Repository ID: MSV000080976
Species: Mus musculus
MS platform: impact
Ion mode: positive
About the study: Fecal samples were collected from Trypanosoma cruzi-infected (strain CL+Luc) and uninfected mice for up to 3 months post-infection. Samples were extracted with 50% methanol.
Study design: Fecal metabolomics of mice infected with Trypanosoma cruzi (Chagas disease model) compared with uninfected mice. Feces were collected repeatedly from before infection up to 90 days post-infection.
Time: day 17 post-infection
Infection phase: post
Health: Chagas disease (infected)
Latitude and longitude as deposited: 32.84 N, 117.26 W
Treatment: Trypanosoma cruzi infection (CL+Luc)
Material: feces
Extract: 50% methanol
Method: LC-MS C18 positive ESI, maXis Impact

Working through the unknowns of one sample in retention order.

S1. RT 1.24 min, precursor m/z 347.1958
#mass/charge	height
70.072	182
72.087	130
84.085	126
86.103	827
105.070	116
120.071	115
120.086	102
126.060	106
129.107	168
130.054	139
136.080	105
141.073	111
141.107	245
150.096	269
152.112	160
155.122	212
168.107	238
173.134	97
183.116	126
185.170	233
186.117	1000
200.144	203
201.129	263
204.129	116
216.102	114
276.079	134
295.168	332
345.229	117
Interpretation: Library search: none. No confident formula. Low-mass fragments fit 173.134 C13H17+.

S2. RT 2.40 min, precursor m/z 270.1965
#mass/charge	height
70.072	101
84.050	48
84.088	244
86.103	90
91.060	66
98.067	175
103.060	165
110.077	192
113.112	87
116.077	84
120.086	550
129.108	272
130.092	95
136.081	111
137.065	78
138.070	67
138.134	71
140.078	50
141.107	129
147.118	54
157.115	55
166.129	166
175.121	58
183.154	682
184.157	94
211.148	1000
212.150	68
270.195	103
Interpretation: Tentative composition C12H24N5O2+. A better scan would help confirm this. Some main peaks are unassigned, so the spectrum may be mixed.

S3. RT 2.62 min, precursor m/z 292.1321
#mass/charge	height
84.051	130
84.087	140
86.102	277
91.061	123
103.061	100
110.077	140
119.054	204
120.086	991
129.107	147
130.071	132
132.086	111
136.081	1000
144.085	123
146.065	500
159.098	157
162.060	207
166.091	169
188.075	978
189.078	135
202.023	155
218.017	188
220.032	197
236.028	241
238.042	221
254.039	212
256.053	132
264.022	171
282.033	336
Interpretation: Tentative composition C14H18N3O4+. A better scan would help confirm this. Some main peaks are unassigned, so the spectrum may be mixed.
